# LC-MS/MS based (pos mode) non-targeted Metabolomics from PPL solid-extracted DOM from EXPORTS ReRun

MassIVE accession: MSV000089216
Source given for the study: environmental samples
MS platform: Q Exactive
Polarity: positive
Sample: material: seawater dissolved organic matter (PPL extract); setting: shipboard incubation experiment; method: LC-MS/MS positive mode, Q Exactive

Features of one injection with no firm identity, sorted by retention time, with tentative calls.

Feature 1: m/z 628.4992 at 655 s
• 57.0705 [11] = C4H9+
• 71.0859 [11] = C5H11+
• 74.0970 [99]
• 75.1001 [7]
• 87.0444 [7] = C4H7O2+
• 89.0602 [100] = C4H9O2+
• 96.9791 [5]
• 99.9673 [5]
• 133.0861 [46] = C6H13O3+
• 151.0993 [5]
• 174.1227 [6]
• 177.1122 [12] = C8H17O4+
• 183.1620 [20]
• 185.1596 [7]
• 190.0121 [7]
• 208.2145 [6]
• 299.0818 [10]
• 301.0768 [7]
• 389.3841 [5]
Annotation: Best ion formula, uncertain: C32H70NO10+. Likely class: Organooxygen compounds.

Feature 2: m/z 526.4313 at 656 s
• 59.0499 [4] = C3H7O+
• 74.0971 [36]
• 89.0602 [100]
• 133.0860 [56]
• 177.1122 [13]
• 303.3415 [7]
• 327.2003 [6]
• 453.6971 [5]
Annotation: Best ion formula, uncertain: C27H60NO8+. Likely class: Organooxygen compounds.

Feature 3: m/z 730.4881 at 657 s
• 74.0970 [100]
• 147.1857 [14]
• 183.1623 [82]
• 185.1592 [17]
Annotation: Candidate ion formulas, none certain: C42H68NO9+ (score 0.50, explains 67%). Low-mass fragments fit 74.0970 C4H12N+.

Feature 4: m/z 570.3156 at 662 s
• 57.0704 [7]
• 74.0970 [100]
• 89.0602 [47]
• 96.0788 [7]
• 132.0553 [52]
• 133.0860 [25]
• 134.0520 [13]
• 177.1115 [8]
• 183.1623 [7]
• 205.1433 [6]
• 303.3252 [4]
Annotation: Low-mass fragments fit 133.0860 C6H13O3+, 89.0602 C4H9O2+, 74.0970 C4H12N+, 57.0704 C4H9+.

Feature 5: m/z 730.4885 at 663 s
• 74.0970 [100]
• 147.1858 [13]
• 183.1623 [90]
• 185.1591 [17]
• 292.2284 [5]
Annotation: Candidate ion formulas, none certain: C42H68NO9+ (score 0.52, explains 61%). If right, neutral C42H67NO9, [M+H]+. If C42H68NO9+: fragment formulas: 292.2284 C18H30NO2+, 74.0970 C4H12N+.

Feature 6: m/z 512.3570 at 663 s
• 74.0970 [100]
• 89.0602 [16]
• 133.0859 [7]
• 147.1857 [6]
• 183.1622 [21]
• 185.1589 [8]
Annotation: Candidate ion formulas, none certain: C28H50NO7+ (score 0.27, explains 69%). Low-mass fragments fit 133.0859 C6H13O3+, 89.0602 C4H9O2+, 74.0970 C4H12N+.

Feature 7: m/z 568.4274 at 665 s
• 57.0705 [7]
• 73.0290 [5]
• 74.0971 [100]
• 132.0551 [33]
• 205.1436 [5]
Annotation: Low-mass fragments fit 74.0971 C4H12N+, 73.0290 C3H5O2+.

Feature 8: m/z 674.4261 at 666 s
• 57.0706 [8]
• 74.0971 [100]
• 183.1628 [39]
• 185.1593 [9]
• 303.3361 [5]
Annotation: Candidate ion formulas, none certain: C38H60NO9+ (score 0.36, explains 54%). Low-mass fragments fit 74.0971 C4H12N+.

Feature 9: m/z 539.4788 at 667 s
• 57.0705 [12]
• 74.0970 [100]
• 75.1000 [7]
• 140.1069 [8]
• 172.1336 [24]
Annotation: Candidate ion formulas, none certain: C32H63N2O4+ (score 0.71, explains 77%). If right, neutral C32H62N2O4, [M+H]+. If C32H63N2O4+: fragment formulas: 172.1336 C9H18NO2+, 140.1069 C8H14NO+, 74.0970 C4H12N+, 57.0705 C4H9+.

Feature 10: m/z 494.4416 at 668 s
• 57.0705 [10] = C4H9+
• 74.0971 [100]
• 303.3361 [5]
Annotation: Best ion formula, uncertain: C27H60NO6+. This spectrum alone may not be enough to confirm it.

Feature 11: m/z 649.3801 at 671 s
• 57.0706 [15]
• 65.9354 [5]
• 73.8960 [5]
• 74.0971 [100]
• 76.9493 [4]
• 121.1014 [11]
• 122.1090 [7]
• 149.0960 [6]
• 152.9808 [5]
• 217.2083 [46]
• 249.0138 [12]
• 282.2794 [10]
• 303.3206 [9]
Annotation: Low-mass fragments fit 149.0960 C10H13O+, 121.1014 C9H13+, 74.0971 C4H12N+.

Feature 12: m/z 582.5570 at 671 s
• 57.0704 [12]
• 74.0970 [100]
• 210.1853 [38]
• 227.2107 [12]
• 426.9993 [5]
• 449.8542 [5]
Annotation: Candidate ion formulas, none certain: C35H72N3O3+ (score 0.21, explains 71%). Low-mass fragments fit 74.0970 C4H12N+, 57.0704 C4H9+.

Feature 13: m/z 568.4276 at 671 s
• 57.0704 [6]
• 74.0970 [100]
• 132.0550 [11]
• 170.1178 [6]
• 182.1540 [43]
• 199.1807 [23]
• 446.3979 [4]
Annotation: Low-mass fragments fit 170.1178 C9H16NO2+, 74.0970 C4H12N+, 57.0704 C4H9+.

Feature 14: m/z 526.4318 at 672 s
• 57.0706 [10] = C4H9+
• 74.0970 [52]
• 89.0602 [100]
• 96.1018 [5]
• 133.0858 [51]
• 171.1382 [9] = C10H19O2+
• 175.1289 [5]
• 177.1124 [10]
• 198.1069 [6]
• 303.3374 [16]
• 327.1978 [10]
Annotation: Best ion formula, uncertain: C27H60NO8+. Likely class: Organooxygen compounds.

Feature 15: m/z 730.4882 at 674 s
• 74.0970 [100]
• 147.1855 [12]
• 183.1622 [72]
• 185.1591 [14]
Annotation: Candidate ion formulas, none certain: C42H68NO9+ (score 0.50, explains 66%). Low-mass fragments fit 74.0970 C4H12N+.

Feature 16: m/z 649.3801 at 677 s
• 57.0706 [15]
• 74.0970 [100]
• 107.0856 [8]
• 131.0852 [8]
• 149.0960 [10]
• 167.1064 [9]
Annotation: Low-mass fragments fit 107.0856 C8H11+, 74.0970 C4H12N+.
